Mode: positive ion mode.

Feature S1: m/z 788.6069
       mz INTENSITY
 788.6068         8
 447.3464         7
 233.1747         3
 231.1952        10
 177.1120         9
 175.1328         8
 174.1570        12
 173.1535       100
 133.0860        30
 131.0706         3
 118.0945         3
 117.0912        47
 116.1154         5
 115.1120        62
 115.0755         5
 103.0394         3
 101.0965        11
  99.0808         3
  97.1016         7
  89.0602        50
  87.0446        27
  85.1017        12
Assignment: Likely formula C40H82O13 ([M+NH4]+, ion C40H86NO13+). A better scan would help confirm this. Estimated probability 0.75. Retention 345 s.
Structure candidates for C40H82O13 [M+NH4]+, most likely first: CCCCCCCCCCCCCCCCOCCOCCOCCOCCOCCOCCOCCOCCOCCOCCOCCOCCO, p=0.28 | CCCCCCCCC(CCCCCC)COCCOCCOCCOCCOCCOCCOCCOCCOCCOCCOCCOCCO, p=0.04 | CCCCCCCCCCCCC(CC)COCCOCCOCCOCCOCCOCCOCCOCCOCCOCCOCCOCCO, p=0.03 | something else, p=0.65
Peak formulas, by exact mass: 788.6068 C40H86NO13+ precursor | 231.1952 C13H27O3+ | 177.1120 C8H17O4+ | 175.1328 C9H19O3+ | 173.1535 C10H21O2+ | 117.0912 C6H13O2+ | 115.1120 C7H15O+ | 115.0755 C6H11O2+ | 101.0965 C6H13O+ | 97.1016 C7H13+ | 89.0602 C4H9O2+ | 87.0446 C4H7O2+ | 85.1017 C6H13+

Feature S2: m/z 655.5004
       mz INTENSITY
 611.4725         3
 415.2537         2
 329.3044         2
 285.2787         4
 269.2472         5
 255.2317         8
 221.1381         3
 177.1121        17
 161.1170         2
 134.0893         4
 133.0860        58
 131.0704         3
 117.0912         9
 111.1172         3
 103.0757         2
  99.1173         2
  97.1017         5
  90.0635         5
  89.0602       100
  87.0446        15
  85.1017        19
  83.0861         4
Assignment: Tentatively CCCCCCCCCCCCCCOCCOCCOCCOCCOCCOCCOCCOCCOCCOCCO or a related isomer (C34H70O11, [M+H]+). Class: Organooxygen compounds. Estimated probability 0.51. Retention 345 s.
Structure candidates for C34H70O11 [M+H]+, most likely first: CCCCCCCCCCCCCCOCCOCCOCCOCCOCCOCCOCCOCCOCCOCCO, p=0.51 | something else, p=0.49
Peak formulas, by exact mass: 269.2472 C17H33O2+ | 255.2317 C16H31O2+ | 177.1121 C8H17O4+ | 117.0912 C6H13O2+ | 97.1017 C7H13+ | 89.0602 C4H9O2+ | 87.0446 C4H7O2+ | 85.1017 C6H13+ | 83.0861 C6H11+

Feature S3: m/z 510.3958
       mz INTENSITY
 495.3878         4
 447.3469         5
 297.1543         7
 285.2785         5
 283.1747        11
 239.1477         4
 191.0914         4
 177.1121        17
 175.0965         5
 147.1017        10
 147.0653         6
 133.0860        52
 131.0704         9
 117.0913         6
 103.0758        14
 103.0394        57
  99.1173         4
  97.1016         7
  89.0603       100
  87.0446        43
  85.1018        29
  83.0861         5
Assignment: Low-mass fragments fit 147.1017 C7H15O3+, 131.0704 C6H11O3+, 117.0913 C6H13O2+, 103.0758 C5H11O2+, 103.0394 C4H7O3+, 97.1016 C7H13+, 89.0603 C4H9O2+, 87.0446 C4H7O2+, 85.1018 C6H13+, 83.0861 C6H11+. Retention 345 s.

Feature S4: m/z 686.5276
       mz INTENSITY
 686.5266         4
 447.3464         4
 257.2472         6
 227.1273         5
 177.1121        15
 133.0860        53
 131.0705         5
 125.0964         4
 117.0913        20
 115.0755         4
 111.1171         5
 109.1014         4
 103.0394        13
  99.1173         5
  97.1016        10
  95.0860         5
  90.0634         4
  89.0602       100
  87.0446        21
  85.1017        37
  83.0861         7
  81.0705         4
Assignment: Low-mass fragments fit 131.0705 C6H11O3+, 117.0913 C6H13O2+, 111.1171 C8H15+, 103.0394 C4H7O3+, 97.1016 C7H13+, 89.0602 C4H9O2+, 87.0446 C4H7O2+, 85.1017 C6H13+, 83.0861 C6H11+. Retention 345 s.

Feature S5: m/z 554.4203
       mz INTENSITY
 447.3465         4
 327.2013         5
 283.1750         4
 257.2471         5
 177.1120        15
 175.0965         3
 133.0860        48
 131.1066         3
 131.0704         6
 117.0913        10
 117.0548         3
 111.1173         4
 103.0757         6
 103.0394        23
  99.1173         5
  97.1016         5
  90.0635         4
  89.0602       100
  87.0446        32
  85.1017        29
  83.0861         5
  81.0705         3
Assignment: Low-mass fragments fit 131.0704 C6H11O3+, 117.0913 C6H13O2+, 103.0757 C5H11O2+, 103.0394 C4H7O3+, 97.1016 C7H13+, 89.0602 C4H9O2+, 87.0446 C4H7O2+, 85.1017 C6H13+. Retention 346 s.

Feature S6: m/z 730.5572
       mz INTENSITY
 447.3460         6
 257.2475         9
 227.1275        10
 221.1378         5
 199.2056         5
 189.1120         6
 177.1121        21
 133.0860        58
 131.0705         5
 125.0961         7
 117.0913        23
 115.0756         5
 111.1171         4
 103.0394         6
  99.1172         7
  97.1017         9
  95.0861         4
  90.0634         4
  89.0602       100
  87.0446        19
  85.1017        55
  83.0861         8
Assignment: Low-mass fragments fit 125.0961 C8H13O+, 117.0913 C6H13O2+, 103.0394 C4H7O3+, 99.1172 C7H15+, 97.1017 C7H13+, 89.0602 C4H9O2+, 87.0446 C4H7O2+, 85.1017 C6H13+, 83.0861 C6H11+. Retention 346 s.

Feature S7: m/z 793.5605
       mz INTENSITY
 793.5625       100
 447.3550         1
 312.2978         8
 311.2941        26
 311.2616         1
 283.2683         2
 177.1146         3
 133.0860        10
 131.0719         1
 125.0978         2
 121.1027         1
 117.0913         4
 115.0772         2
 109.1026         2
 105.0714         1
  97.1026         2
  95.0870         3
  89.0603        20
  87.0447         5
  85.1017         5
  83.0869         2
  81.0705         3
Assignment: Low-mass fragments fit 117.0913 C6H13O2+, 89.0603 C4H9O2+, 87.0447 C4H7O2+, 85.1017 C6H13+, 81.0705 C6H9+. Retention 347 s.

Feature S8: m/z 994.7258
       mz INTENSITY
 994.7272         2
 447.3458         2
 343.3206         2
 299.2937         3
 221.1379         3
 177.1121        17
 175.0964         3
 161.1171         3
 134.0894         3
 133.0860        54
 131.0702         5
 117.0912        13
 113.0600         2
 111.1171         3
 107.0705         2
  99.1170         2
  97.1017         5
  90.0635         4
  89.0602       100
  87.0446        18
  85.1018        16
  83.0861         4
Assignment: Likely formula C49H100O18 ([M+NH4]+, ion C49H104NO18+). Estimated probability 0.82. Retention 349 s.
Structure candidates for C49H100O18 [M+NH4]+, most likely first: CCCCCCCCCCCCCCCOCCOCCOCCOCCOCCOCCOCCOCCOCCOCCOCCOCCOCCOCCOCCOCCOCCO, p=0.44 | something else, p=0.56
Peak formulas, by exact mass: 994.7272 C49H104NO18+ precursor | 177.1121 C8H17O4+ | 131.0702 C6H11O3+ | 117.0912 C6H13O2+ | 97.1017 C7H13+ | 89.0602 C4H9O2+ | 87.0446 C4H7O2+ | 85.1018 C6H13+

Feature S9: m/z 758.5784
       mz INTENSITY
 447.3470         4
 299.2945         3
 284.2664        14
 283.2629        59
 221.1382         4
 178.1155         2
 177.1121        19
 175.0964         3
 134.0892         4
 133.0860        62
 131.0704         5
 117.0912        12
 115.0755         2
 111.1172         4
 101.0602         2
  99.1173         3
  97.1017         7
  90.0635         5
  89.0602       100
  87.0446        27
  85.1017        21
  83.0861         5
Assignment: Tentative formulas, best first: C42H80NO10+ 0.77. The first would be C42H79NO10 as [M+H]+. Under C42H80NO10+: assigned ions: 283.2629 C18H35O2+, 131.0704 C6H11O3+, 117.0912 C6H13O2+, 97.1017 C7H13+, 87.0446 C4H7O2+, 85.1017 C6H13+, 83.0861 C6H11+. Retention 350 s.

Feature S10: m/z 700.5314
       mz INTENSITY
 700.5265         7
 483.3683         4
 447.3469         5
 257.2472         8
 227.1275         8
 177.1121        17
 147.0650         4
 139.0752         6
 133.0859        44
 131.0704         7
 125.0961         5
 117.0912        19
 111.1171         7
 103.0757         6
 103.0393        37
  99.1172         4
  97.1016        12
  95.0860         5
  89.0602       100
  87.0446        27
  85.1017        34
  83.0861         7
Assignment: Low-mass fragments fit 131.0704 C6H11O3+, 117.0912 C6H13O2+, 111.1171 C8H15+, 103.0757 C5H11O2+, 103.0393 C4H7O3+, 97.1016 C7H13+, 89.0602 C4H9O2+, 87.0446 C4H7O2+, 85.1017 C6H13+, 83.0861 C6H11+. Retention 350 s.

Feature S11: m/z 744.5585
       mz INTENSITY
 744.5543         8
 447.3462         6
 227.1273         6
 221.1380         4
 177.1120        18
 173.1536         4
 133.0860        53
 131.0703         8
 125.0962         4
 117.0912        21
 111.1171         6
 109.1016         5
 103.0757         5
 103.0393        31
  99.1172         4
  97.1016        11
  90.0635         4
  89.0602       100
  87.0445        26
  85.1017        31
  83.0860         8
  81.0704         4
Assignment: Low-mass fragments fit 131.0703 C6H11O3+, 117.0912 C6H13O2+, 111.1171 C8H15+, 103.0393 C4H7O3+, 97.1016 C7H13+, 89.0602 C4H9O2+, 87.0445 C4H7O2+, 85.1017 C6H13+, 83.0860 C6H11+. Tentative formulas, best first: C41H78NO10+ 0.12. Retention 350 s.

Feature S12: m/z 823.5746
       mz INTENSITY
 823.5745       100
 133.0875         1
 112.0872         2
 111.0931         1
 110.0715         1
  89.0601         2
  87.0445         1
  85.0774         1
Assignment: Ion formula probably C41H84NaO14+. Another ion of the same compound would help confirm this. Retention 350 s.

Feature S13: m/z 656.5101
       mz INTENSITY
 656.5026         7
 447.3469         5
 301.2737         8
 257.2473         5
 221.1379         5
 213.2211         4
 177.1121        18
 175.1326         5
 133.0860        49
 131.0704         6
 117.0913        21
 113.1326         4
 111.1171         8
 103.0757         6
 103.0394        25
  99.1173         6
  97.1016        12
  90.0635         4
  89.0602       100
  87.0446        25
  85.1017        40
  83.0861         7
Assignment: Ion formula probably C37H70NO8+. The call may need more than this one scan. Estimated probability 0.54. Retention 351 s.
Peak formulas, by exact mass: 656.5026 C37H70NO8+ precursor | 301.2737 C18H37O3+ | 257.2473 C16H33O2+ | 175.1326 C9H19O3+ | 131.0704 C6H11O3+ | 117.0913 C6H13O2+ | 111.1171 C8H15+ | 103.0757 C5H11O2+ | 103.0394 C4H7O3+ | 99.1173 C7H15+ | 97.1016 C7H13+ | 87.0446 C4H7O2+ | 85.1017 C6H13+ | 83.0861 C6H11+

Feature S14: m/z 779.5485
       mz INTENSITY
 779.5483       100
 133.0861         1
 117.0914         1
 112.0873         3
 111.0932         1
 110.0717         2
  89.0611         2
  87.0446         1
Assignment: Composition C39H80NaO13+; not identified further. Another ion of the same compound would help confirm this. Retention 351 s.

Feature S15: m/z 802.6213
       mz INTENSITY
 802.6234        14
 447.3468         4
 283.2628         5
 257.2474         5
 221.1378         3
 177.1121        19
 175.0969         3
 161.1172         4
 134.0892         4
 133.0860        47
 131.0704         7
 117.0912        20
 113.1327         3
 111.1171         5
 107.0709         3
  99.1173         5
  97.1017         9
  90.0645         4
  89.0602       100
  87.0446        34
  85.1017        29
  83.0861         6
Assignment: Tentatively CCCCCCCCCCCCCCCCCOCCOCCOCCOCCOCCOCCOCCOCCOCCOCCOCCOCCO or a related isomer (C41H84O13, [M+NH4]+). Class: Organooxygen compounds. Estimated probability 0.52. Retention 352 s.
Peak formulas, by exact mass: 802.6234 C41H88NO13+ precursor | 283.2628 C18H35O2+ | 257.2474 C16H33O2+ | 177.1121 C8H17O4+ | 161.1172 C8H17O3+ | 131.0704 C6H11O3+ | 117.0912 C6H13O2+ | 111.1171 C8H15+ | 99.1173 C7H15+ | 97.1017 C7H13+ | 89.0602 C4H9O2+ | 87.0446 C4H7O2+ | 85.1017 C6H13+ | 83.0861 C6H11+

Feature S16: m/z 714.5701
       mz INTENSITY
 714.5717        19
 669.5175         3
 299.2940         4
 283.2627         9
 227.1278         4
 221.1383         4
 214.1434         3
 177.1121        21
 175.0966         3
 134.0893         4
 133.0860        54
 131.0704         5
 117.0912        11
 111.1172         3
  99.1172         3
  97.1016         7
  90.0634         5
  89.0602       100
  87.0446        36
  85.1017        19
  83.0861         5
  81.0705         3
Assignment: Tentatively CCCCCCCCCCCCCCCCCOCCOCCOCCOCCOCCOCCOCCOCCOCCOCCO or a related isomer (C37H76O11, [M+NH4]+). Estimated probability 0.51. Retention 352 s.
Structure candidates for C37H76O11 [M+NH4]+, most likely first: CCCCCCCCCCCCCCCCCOCCOCCOCCOCCOCCOCCOCCOCCOCCOCCO, p=0.38 | CCCCCCCCCCCCCCCOCCOCCOCCOCCOCCOCCOCCOCCOCCOCCOCC, p=0.07 | something else, p=0.55
Peak formulas, by exact mass: 714.5717 C37H80NO11+ precursor | 283.2627 C18H35O2+ | 131.0704 C6H11O3+ | 117.0912 C6H13O2+ | 97.1016 C7H13+ | 87.0446 C4H7O2+ | 85.1017 C6H13+ | 83.0861 C6H11+

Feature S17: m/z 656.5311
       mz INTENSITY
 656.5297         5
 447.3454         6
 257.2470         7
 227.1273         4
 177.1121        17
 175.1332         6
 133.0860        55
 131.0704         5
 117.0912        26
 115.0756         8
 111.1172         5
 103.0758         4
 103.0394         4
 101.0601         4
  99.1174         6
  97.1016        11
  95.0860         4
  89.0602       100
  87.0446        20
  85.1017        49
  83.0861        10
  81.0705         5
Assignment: Tentatively CCCCCCCCCCCCCCCCOCCOCCOCCOCCOCCOCCOCCOCCOCCO or a related isomer (C34H70O10, [M+NH4]+). Class: Organooxygen compounds. Estimated probability 0.52. Retention 353 s.
Peak formulas, by exact mass: 656.5297 C34H74NO10+ precursor | 257.2470 C16H33O2+ | 227.1273 C12H19O4+ | 175.1332 C9H19O3+ | 131.0704 C6H11O3+ | 117.0912 C6H13O2+ | 115.0756 C6H11O2+ | 111.1172 C8H15+ | 103.0394 C4H7O3+ | 99.1174 C7H15+ | 97.1016 C7H13+ | 95.0860 C7H11+ | 87.0446 C4H7O2+ | 85.1017 C6H13+ | 83.0861 C6H11+ | 81.0705 C6H9+

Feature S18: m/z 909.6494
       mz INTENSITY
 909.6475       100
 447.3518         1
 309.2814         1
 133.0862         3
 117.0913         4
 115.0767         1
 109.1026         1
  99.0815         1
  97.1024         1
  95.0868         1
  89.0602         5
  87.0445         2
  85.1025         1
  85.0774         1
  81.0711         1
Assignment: Likely formula C46H94O15 ([M+Na]+, ion C46H94NaO15+). Another ion of the same compound would help confirm this. Estimated probability 0.79. Retention 356 s.
Peak formulas, by exact mass: 909.6475 C46H94NaO15+ precursor | 117.0913 C6H13O2+ | 99.0815 C6H11O+ | 89.0602 C4H9O2+ | 87.0445 C4H7O2+

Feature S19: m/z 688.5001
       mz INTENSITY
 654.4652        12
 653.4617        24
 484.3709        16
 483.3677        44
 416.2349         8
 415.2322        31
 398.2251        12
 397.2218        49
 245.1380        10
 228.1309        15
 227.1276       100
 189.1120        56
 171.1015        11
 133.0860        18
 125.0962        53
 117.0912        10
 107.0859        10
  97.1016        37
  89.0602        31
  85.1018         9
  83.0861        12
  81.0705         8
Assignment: Ion formula probably C37H70NO10+. Retention 359 s.
Peak formulas, by exact mass: 653.4617 C37H65O9+ (loss of H2O + NH3) | 483.3677 C28H51O6+ | 415.2322 C21H35O8+ | 245.1380 C12H21O5+ | 227.1276 C12H19O4+ | 189.1120 C9H17O4+ | 171.1015 C9H15O3+ | 125.0962 C8H13O+ | 117.0912 C6H13O2+ | 107.0859 C8H11+ | 97.1016 C7H13+ | 85.1018 C6H13+ | 83.0861 C6H11+ | 81.0705 C6H9+

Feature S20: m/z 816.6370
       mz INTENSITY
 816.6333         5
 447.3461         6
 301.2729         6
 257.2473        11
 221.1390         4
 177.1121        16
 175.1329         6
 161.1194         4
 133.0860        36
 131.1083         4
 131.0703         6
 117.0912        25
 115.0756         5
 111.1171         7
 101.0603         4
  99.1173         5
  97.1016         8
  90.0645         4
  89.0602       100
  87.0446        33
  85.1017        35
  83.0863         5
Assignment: Tentatively CCCCCCCCCCCCCOCCOCCOCCOCCOCCOCCOCCOCCOCCOCCOCCOCCOCCCCC or a related isomer (C42H86O13, [M+NH4]+). Class: Organooxygen compounds. Estimated probability 0.52. Retention 359 s.
Peak formulas, by exact mass: 816.6333 C42H90NO13+ precursor | 447.3461 C28H47O4+ | 301.2729 C18H37O3+ | 257.2473 C16H33O2+ | 177.1121 C8H17O4+ | 175.1329 C9H19O3+ | 131.0703 C6H11O3+ | 117.0912 C6H13O2+ | 115.0756 C6H11O2+ | 111.1171 C8H15+ | 101.0603 C5H9O2+ | 99.1173 C7H15+ | 97.1016 C7H13+ | 89.0602 C4H9O2+ | 87.0446 C4H7O2+ | 85.1017 C6H13+ | 83.0863 C6H11+

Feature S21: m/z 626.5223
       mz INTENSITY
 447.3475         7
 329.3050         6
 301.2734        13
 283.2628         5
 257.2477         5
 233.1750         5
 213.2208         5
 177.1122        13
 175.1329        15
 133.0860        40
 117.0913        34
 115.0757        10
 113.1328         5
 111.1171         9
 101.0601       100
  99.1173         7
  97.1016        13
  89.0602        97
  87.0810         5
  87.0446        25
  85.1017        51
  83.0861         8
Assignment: Ion formula probably C33H72NO9+. A better scan would help confirm this. Estimated probability 0.73. Retention 359 s.
Structure candidates for C33H68O9 [M+NH4]+, most likely first: CCCCCCCCCCCCCCCCCOCCOCCOCCOCCOCCOCCOCCOCCO, p=0.28 | something else, p=0.72
Peak formulas, by exact mass: 329.3050 C20H41O3+ | 301.2734 C18H37O3+ | 283.2628 C18H35O2+ | 257.2477 C16H33O2+ | 233.1750 C12H25O4+ | 213.2208 C14H29O+ | 175.1329 C9H19O3+ | 117.0913 C6H13O2+ | 115.0757 C6H11O2+ | 113.1328 C8H17+ | 111.1171 C8H15+ | 101.0601 C5H9O2+ | 99.1173 C7H15+ | 97.1016 C7H13+ | 87.0810 C5H11O+ | 87.0446 C4H7O2+ | 85.1017 C6H13+ | 83.0861 C6H11+

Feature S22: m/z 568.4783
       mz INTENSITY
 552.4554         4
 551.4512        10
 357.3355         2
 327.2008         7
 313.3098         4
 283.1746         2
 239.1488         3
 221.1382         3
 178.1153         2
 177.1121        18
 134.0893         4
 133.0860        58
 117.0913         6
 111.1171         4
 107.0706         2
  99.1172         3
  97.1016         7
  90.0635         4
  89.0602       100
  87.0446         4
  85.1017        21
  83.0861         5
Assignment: Tentatively CCCCCCCCCCCCCCCCOCCOCCOCCOCCOCCOCCOCCO or a related isomer (C30H62O8, [M+NH4]+). Class: Organooxygen compounds. Estimated probability 0.70. Retention 360 s.
Structure candidates for C30H62O8 [M+NH4]+, most likely first: CCCCCCCCCCCCCCCCOCCOCCOCCOCCOCCOCCOCCO, p=0.70 | something else, p=0.30
Peak formulas, by exact mass: 551.4512 C30H63O8+ (loss of NH3) | 327.2008 C14H31O8+ | 117.0913 C6H13O2+ | 111.1171 C8H15+ | 97.1016 C7H13+ | 87.0446 C4H7O2+ | 85.1017 C6H13+ | 83.0861 C6H11+

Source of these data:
Study organism: Homo sapiens
Mass spectrometer: Q Exactive
Preparation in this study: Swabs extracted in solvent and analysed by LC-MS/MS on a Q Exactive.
Sample: area: passenger; material: car surface swab
Data set: MS Group 3 through 3
